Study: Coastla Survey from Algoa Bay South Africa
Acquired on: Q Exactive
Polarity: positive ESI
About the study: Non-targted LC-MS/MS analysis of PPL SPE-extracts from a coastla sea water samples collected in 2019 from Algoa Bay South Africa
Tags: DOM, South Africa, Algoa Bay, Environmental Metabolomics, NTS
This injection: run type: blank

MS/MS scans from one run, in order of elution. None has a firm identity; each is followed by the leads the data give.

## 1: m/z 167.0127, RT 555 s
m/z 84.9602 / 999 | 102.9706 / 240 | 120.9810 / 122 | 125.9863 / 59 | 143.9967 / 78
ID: Reads as inorganic or metal-containing ion.

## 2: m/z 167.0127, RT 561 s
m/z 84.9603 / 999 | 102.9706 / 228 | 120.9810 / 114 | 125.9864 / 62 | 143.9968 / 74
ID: Reads as inorganic or metal-containing ion.

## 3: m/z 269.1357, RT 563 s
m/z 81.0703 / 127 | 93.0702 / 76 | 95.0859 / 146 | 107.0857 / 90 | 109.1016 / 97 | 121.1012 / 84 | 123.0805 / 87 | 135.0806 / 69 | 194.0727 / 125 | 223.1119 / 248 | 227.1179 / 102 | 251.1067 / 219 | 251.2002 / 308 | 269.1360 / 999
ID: Best ion formula, uncertain: C12H22NaO5+. This spectrum alone may not be enough to confirm it.
Peak formulas, by exact mass: m/z 269.1360 precursor | m/z 135.0806 C9H11O+ (loss of C3H11NaO4) | m/z 123.0805 C8H11O+ (loss of C4H11NaO4) | m/z 121.1012 C9H13+ (loss of C3H9NaO5) | m/z 109.1016 C8H13+ (loss of C4H9NaO5) | m/z 107.0857 C8H11+ (loss of C4H11NaO5) | m/z 95.0859 C7H11+ (loss of C5H11NaO5) | m/z 93.0702 C7H9+ (loss of C5H13NaO5) | m/z 81.0703 C6H9+ (loss of C6H13NaO5)

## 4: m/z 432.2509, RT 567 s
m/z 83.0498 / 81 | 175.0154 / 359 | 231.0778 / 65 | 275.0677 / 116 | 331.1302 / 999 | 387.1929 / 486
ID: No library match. Candidate ion formulas, none certain: C21H39NO6P+, score 0.52. If right, neutral C21H38NO6P, [M+H]+. Under C21H39NO6P+: assigned ions: 387.1929 C19H32O6P+, 331.1302 C15H24O6P+, 275.0677 C11H16O6P+, 231.0778 C10H16O4P+, 175.0154 C6H8O4P+, 83.0498 C5H7O+.

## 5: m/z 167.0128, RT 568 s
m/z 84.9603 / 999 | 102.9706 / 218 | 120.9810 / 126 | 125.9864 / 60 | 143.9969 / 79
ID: Reads as inorganic or metal-containing ion.

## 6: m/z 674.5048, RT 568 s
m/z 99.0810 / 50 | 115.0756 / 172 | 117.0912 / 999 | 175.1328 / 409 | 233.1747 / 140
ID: [M+NH4]+ of C33H68O12, probably PPG (11), CC(O)COC(C)COC(C)COC(C)COC(C)COC(C)COC(C)COC(C)COC(C)COC(C)COC(C)CO. Class: Organooxygen compounds.
Peak formulas, by exact mass: m/z 233.1747 C12H25O4+ | m/z 175.1328 C9H19O3+ | m/z 117.0912 C6H13O2+ | m/z 115.0756 C6H11O2+ | m/z 99.0810 C6H11O+
Structure candidates for C33H68O12 [M+NH4]+, most likely first: PPG (11), CC(O)COC(C)COC(C)COC(C)COC(C)COC(C)COC(C)COC(C)COC(C)COC(C)COC(C)CO, p=0.71 | something else, p=0.29

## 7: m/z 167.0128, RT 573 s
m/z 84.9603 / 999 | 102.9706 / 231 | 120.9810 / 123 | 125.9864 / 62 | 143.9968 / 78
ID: Reads as inorganic or metal-containing ion.

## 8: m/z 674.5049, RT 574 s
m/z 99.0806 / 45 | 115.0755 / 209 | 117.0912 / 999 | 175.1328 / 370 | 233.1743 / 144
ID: [M+NH4]+ of C33H68O12, probably PPG (11), CC(O)COC(C)COC(C)COC(C)COC(C)COC(C)COC(C)COC(C)COC(C)COC(C)COC(C)CO. Class: Organooxygen compounds.
Peak formulas, by exact mass: m/z 233.1743 C12H25O4+ | m/z 175.1328 C9H19O3+ | m/z 117.0912 C6H13O2+ | m/z 115.0755 C6H11O2+ | m/z 99.0806 C6H11O+
Structure candidates for C33H68O12 [M+NH4]+, most likely first: PPG (11), CC(O)COC(C)COC(C)COC(C)COC(C)COC(C)COC(C)COC(C)COC(C)COC(C)COC(C)CO, p=0.70 | something else, p=0.30
